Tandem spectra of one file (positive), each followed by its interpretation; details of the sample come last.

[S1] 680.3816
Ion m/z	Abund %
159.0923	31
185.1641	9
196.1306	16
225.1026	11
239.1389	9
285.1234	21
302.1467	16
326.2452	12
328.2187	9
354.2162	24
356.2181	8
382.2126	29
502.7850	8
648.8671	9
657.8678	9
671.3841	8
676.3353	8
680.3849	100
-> Unassigned. RT 9.3 min.

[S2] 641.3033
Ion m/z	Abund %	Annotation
101.1053	10	C5H13N2+
126.0906	11	C7H12NO+
129.1034	15
130.0854	14	C6H12NO2+
147.1126	24	C6H15N2O2+
159.0913	20	C10H11N2+
174.0574	9
212.1753	14	C11H22N3O+
257.1981	11
258.1797	30	C12H24N3O3+
260.1969	9
275.2079	100
276.2121	13
285.1231	13
302.1484	9	C16H20N3O3+
312.1693	12
340.1654	11
512.4058	13
-> C35H41N6O6+; most likely C35H40N6O6 as [M+H]+. No structure assigned. A better scan would help confirm this. (p = 0.78). RT 8.2 min.

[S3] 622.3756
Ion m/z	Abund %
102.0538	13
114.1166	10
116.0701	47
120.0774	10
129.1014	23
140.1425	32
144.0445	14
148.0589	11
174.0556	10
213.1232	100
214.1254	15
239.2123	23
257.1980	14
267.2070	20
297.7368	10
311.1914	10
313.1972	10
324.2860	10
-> By mass alone: 140.1425 C9H18N+, 116.0701 C5H10NO2+, 102.0538 C4H8NO2+. RT 7.6 min.

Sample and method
Species: Photorhabdus or Xenorhabdus
Acquired on: impact
Preparation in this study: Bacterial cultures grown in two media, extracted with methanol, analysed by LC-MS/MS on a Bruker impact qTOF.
Material: bacterial culture extract
Extract: methanol
Method: Bruker impact qTOF LC-MS/MS
Dataset: PhotoXeno Thai screen
MassIVE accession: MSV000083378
